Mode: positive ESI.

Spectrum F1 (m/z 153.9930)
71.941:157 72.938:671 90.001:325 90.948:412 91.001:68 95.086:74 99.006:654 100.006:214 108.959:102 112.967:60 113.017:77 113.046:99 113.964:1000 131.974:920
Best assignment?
Reads as inorganic or metal-containing ion. A better scan would help confirm this. (p = 0.70). RT = 12.0 min

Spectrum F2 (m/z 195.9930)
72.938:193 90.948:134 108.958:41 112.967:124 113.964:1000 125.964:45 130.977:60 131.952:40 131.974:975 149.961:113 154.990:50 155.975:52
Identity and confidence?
Reads as inorganic or metal-containing ion. (p = 0.80). RT = 11.7 min

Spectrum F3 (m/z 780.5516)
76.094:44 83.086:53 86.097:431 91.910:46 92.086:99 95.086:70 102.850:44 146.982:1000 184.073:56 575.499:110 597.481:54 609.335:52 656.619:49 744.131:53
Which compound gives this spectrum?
C42H80NNaO8P+; most likely C42H80NO8P as [M+Na]+. No structure assigned. Likely class: Glycerophospholipids. (p = 0.74). RT = 11.9 min.
Assigned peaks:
146.982 C2H5NaO4P+
95.086 C7H11+
86.097 C5H12N+
83.086 C6H11+

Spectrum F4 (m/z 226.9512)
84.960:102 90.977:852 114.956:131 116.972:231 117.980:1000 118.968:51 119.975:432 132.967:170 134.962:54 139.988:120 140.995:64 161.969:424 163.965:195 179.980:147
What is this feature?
Reads as inorganic or metal-containing ion. (p = 0.80). RT = 11.8 min

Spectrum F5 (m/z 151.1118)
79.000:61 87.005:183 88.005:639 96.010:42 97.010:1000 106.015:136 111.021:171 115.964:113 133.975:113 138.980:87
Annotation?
Ion formula probably C10H15O+. The call may need more than this one scan. Much of the strong signal is not assigned to this ion. RT = 11.8 min

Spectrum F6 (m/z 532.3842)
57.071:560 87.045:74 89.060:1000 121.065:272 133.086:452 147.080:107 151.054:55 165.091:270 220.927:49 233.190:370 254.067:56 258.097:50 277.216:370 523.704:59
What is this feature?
[M+NH4]+ of C28H50O8, probably CC(C)(C)CC(C)(C)c1ccc(OCCOCCOCCOCCOCCOCCOCCO)cc1. Likely class: Benzene and substituted derivatives. (p = 0.77). RT = 11.9 min.
Chance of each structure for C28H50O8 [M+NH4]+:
CC(C)(C)CC(C)(C)c1ccc(OCCOCCOCCOCCOCCOCCOCCO)cc1 77%
something else 23%
Assigned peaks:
277.216 C18H29O2+ (*CCOCCOc1ccc(C(C)(C)CC(C)(C)C)cc1)
258.097 C11H16NO6+
233.190 C16H25O+ (*CCOc1ccc(C(C)(C)CC(C)(C)C)cc1)
165.091 C10H13O2+
151.054 C12H7+
147.080 C10H11O+
121.065 C8H9O+
87.045 C4H7O2+
57.071 C4H9+ (*C(C)(C)C)

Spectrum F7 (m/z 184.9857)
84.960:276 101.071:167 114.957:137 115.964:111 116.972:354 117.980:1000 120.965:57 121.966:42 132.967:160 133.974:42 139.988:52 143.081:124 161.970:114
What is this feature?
Reads as inorganic or metal-containing ion. (p = 0.80). RT = 11.9 min

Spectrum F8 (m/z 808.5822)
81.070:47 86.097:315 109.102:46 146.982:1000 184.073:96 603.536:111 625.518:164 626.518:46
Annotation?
C44H84NNaO8P+; most likely C44H84NO8P as [M+Na]+. No structure assigned. Likely class: Glycerophospholipids. (p = 0.81). RT = 11.9 min.
Assigned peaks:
146.982 C2H5NaO4P+
109.102 C8H13+
86.097 C5H12N+
81.070 C6H9+

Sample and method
Sample origin: Equus caballus
Method: dd-MS2 acquisition
Material: blood plasma
Health: equine metabolic syndrome (EMS treated group)
Data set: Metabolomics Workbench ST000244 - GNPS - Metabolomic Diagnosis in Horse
